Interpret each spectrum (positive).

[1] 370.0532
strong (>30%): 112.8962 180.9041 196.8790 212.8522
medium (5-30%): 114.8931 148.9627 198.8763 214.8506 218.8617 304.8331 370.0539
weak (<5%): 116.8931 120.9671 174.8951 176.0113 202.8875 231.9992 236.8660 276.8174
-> Likely inorganic or metal-containing ion. Elutes at 0.2 min.

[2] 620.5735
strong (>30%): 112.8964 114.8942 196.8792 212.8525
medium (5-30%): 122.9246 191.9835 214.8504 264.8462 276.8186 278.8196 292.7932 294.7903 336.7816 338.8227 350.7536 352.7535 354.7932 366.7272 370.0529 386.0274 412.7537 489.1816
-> Likely inorganic or metal-containing ion. Elutes at 0.2 min.

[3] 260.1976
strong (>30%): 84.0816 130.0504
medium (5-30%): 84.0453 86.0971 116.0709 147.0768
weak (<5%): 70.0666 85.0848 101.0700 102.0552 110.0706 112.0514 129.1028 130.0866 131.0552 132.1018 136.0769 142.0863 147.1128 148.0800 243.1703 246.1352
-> [M+H]+ of C12H25N3O3; probably H-Lys-Leu-OH, CC(C)CC(NC(=O)C(N)CCCCN)C(=O)O or a near isomer. Class: Carboxylic acids and derivatives. Elutes at 0.4 min.
Peaks: 243.1703 C12H23N2O3+ (loss of NH3); 147.0768 C5H11N2O3+ (loss of C7H15N); 130.0504 C5H8NO3+ (loss of C7H18N2); 116.0709 C5H10NO2+ (loss of C7H16N2O); 86.0971 C5H12N+ (loss of C7H14N2O3); 84.0816 C5H10N+ (loss of C7H16N2O3); 84.0453 C4H6NO+ (loss of C8H20N2O2)
Chance of each structure for C12H25N3O3 [M+H]+: Lysyl-Isoleucine, CCC(C)C(NC(=O)C(N)CCCCN)C(=O)O 0.09; isoleucyl-lysine, CCC(C)C(N)C(=O)NC(CCCCN)C(=O)O 0.05; H-Lys-Leu-OH, CC(C)CC(NC(=O)C(N)CCCCN)C(=O)O 0.05; 6-amino-2-(2-aminohexanoylamino)hexanoic acid, CCCCC(N)C(=O)NC(CCCCN)C(=O)O 0.03; other 0.78

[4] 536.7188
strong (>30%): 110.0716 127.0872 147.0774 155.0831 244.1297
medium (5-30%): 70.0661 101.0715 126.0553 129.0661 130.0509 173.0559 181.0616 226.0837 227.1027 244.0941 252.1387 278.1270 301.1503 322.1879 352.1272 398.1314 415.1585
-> Fragments with one fitting formula: 173.0559 C6H9N2O4+, 147.0774 C5H11N2O3+, 130.0509 C5H8NO3+, 129.0661 C5H9N2O2+, 127.0872 C6H11N2O+, 110.0716 C5H8N3+, 101.0715 C4H9N2O+, 70.0661 C4H8N+. Possible markers: 110.0716 (histidine immonium), 70.0661 (proline immonium). No formula scored well. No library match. Elutes at 0.6 min.

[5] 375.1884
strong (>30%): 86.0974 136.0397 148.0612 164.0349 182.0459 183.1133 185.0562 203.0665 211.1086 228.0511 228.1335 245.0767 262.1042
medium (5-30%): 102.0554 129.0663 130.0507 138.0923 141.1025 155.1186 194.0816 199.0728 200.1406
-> Tentatively Ile-Asn-Glu, CCC(C)C(N)C(=O)NC(CC(N)=O)C(=O)NC(CCC(=O)O)C(=O)O or a related isomer (C15H26N4O7, [M+H]+). Elutes at 0.7 min.
Peaks: 262.1042 C9H16N3O6+ (loss of C6H11NO); 228.0511 C9H10NO6+ (loss of C6H17N3O); 211.1086 C10H15N2O3+ (loss of C5H12N2O4); 203.0665 C7H11N2O5+ (loss of C8H16N2O2); 200.1406 C9H18N3O2+ (loss of C6H9NO5); 199.0728 C8H11N2O4+ (loss of C7H16N2O3); 194.0816 C10H12NO3+ (loss of C5H15N3O4); 185.0562 C7H9N2O4+ (loss of C8H18N2O3); 183.1133 C9H15N2O2+ (loss of C6H12N2O5); 182.0459 C8H8NO4+ (loss of C7H19N3O3); 164.0349 C8H6NO3+; 155.1186 C8H15N2O+; 148.0612 C5H10NO4+; 141.1025 C7H13N2O+; 138.0923 C8H12NO+; 136.0397 C7H6NO2+; 130.0507 C5H8NO3+; 129.0663 C5H9N2O2+; 102.0554 C4H8NO2+; 86.0974 C5H12N+
Chance of each structure for C15H26N4O7 [M+H]+: Leu-Asn-Glu, CC(C)CC(N)C(=O)NC(CC(N)=O)C(=O)NC(CCC(=O)O)C(=O)O 0.07; Ile-Asn-Glu, CCC(C)C(N)C(=O)NC(CC(N)=O)C(=O)NC(CCC(=O)O)C(=O)O 0.06; other 0.87

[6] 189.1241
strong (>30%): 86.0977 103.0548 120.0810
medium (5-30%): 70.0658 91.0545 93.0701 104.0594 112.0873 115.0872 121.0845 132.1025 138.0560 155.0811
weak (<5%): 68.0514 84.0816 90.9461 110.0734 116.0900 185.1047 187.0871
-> C8H17N2O3+; most likely C8H16N2O3 as [M+H]+. No structure assigned. Elutes at 0.9 min.

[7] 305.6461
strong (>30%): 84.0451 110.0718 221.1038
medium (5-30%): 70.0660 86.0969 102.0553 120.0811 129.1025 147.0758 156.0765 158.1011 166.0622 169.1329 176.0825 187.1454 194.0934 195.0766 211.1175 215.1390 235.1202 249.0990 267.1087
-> Fragments with one fitting formula: 102.0553 C4H8NO2+, 86.0969 C5H12N+, 84.0451 C4H6NO+, 70.0660 C4H8N+. Possible markers: 84.0451 (glutamate or glutamine fragment), 70.0660 (proline immonium). No formula scored well. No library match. Elutes at 0.9 min.

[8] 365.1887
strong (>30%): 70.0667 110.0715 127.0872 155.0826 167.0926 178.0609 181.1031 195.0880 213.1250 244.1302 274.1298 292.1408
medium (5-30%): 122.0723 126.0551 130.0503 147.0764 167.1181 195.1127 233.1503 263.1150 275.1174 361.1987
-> Fragments with one fitting formula: 155.0826 C7H11N2O2+, 147.0764 C5H11N2O3+, 130.0503 C5H8NO3+, 127.0872 C6H11N2O+, 110.0715 C5H8N3+. Possible markers: 110.0715 (histidine immonium). No formula scored well. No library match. Elutes at 0.9 min.

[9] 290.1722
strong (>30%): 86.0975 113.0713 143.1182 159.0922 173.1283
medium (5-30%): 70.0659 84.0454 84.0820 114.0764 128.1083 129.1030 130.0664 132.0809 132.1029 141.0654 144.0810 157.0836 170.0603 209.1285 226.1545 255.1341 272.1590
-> Ion formula probably C12H24N3O5+. Elutes at 1.0 min.
Peaks: 255.1341 C12H19N2O4+ (loss of H2O + NH3); 209.1285 C11H17N2O2+ (loss of CH7NO3); 173.1283 C8H17N2O2+ (loss of C4H7NO3); 159.0922 C10H11N2+ (loss of C2H13NO5); 144.0810 C10H10N+ (loss of C2H14N2O5); 143.1182 C7H15N2O+ (loss of C5H9NO4); 132.1029 C6H14NO2+ (loss of C6H10N2O3); 132.0809 C9H10N+ (loss of C3H14N2O5); 130.0664 C9H8N+ (loss of C3H16N2O5); 129.1030 C6H13N2O+ (loss of C6H11NO4); 128.1083 C7H14NO+ (loss of C5H10N2O4); 113.0713 C5H9N2O+ (loss of C7H15NO4); 86.0975 C5H12N+; 84.0820 C5H10N+; 84.0454 C4H6NO+; 70.0659 C4H8N+

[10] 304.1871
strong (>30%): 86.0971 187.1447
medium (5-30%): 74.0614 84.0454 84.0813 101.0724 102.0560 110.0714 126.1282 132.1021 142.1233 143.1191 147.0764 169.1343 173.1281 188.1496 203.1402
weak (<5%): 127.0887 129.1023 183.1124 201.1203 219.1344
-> Tentatively Thr-Ala-Ile, CCC(C)C(NC(=O)C(C)NC(=O)C(N)C(C)O)C(=O)O or a related isomer (C13H25N3O5, [M+H]+). Elutes at 1.0 min.
Peaks: 203.1402 C9H19N2O3+ (loss of C4H7NO2); 187.1447 C9H19N2O2+ (loss of C4H7NO3); 169.1343 C9H17N2O+ (loss of C4H9NO4); 147.0764 C5H11N2O3+ (loss of C8H15NO2); 143.1191 C7H15N2O+ (loss of C6H11NO4); 142.1233 C8H16NO+ (loss of C5H10N2O4); 132.1021 C6H14NO2+ (loss of C7H12N2O3); 126.1282 C8H16N+ (loss of C5H10N2O5); 110.0714 C5H8N3+ (loss of C8H18O5); 102.0560 C4H8NO2+; 101.0724 C4H9N2O+; 86.0971 C5H12N+; 84.0813 C5H10N+; 84.0454 C4H6NO+; 74.0614 C3H8NO+

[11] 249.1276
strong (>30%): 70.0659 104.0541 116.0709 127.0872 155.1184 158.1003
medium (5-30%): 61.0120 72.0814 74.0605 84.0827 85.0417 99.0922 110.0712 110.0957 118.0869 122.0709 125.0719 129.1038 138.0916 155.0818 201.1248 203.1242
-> Tentatively met-val, CSCCC(N)C(=O)NC(C(=O)O)C(C)C or a related isomer (C10H20N2O3S, [M+H]+). Class: Carboxylic acids and derivatives. Elutes at 1.0 min.
Peaks: 201.1248 C9H17N2O3+ (loss of CH4S); 158.1003 C8H16NS+ (loss of C2H5NO3); 155.1184 C8H15N2O+ (loss of C2H6O2S); 155.0818 C7H11N2O2+ (loss of C3H10OS); 138.0916 C8H12NO+ (loss of C2H9NO2S); 129.1038 C6H13N2O+ (loss of C4H8O2S); 127.0872 C6H11N2O+ (loss of C4H10O2S); 125.0719 C6H9N2O+ (loss of C4H12O2S); 118.0869 C5H12NO2+ (loss of C5H9NOS); 116.0709 C5H10NO2+ (loss of C5H11NOS); 104.0541 C4H10NS+ (loss of C6H11NO3); 99.0922 C5H11N2+ (loss of C5H10O3S); 74.0605 C3H8NO+ (loss of C7H13NO2S); 72.0814 C4H10N+ (loss of C6H11NO3S); 70.0659 C4H8N+ (loss of C6H13NO3S)
Chance of each structure for C10H20N2O3S [M+H]+: met-val, CSCCC(N)C(=O)NC(C(=O)O)C(C)C 0.33; other 0.67

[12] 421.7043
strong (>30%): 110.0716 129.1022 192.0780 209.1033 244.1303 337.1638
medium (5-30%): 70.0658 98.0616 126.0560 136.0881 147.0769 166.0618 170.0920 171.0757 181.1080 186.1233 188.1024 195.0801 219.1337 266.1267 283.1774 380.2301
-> Fragments with one fitting formula: 147.0769 C5H11N2O3+, 126.0560 C6H8NO2+, 110.0716 C5H8N3+, 70.0658 C4H8N+. Possible markers: 110.0716 (histidine immonium), 70.0658 (proline immonium). No formula scored well. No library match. Elutes at 1.1 min.

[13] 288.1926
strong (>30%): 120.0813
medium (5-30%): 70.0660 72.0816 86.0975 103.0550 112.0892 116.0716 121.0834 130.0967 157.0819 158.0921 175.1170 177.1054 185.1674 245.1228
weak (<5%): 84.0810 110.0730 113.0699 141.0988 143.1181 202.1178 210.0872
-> Ion formula probably C13H26N3O4+. This spectrum alone may not be enough to confirm it. Elutes at 1.2 min.
Peaks: 143.1181 C7H15N2O+ (loss of C6H11NO3); 120.0813 C8H10N+ (loss of C5H16N2O4); 116.0716 C5H10NO2+ (loss of C8H16N2O2); 103.0550 C8H7+ (loss of C5H19N3O4); 86.0975 C5H12N+; 84.0810 C5H10N+; 72.0816 C4H10N+; 70.0660 C4H8N+

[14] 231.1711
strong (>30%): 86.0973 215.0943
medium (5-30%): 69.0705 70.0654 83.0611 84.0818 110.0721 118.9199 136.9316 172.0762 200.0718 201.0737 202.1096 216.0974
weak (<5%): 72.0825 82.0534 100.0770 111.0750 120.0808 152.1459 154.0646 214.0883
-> The ion is C11H23N2O3+. This scan alone may not settle the call. Elutes at 1.2 min.

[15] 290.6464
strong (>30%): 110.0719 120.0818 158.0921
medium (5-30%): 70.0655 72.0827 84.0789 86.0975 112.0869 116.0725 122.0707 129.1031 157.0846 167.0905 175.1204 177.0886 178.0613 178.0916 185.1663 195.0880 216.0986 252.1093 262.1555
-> Fragments with one fitting formula: 86.0975 C5H12N+, 70.0655 C4H8N+. Possible markers: 86.0975 (leucine or isoleucine immonium). No formula scored well. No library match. Elutes at 1.2 min.

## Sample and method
Organism: Homo sapiens
Mass spectrometer: maXis
Material: saliva
Extract: methanol
Time: time point 3
Title: SEED - Saliva Metabolomics
Accession: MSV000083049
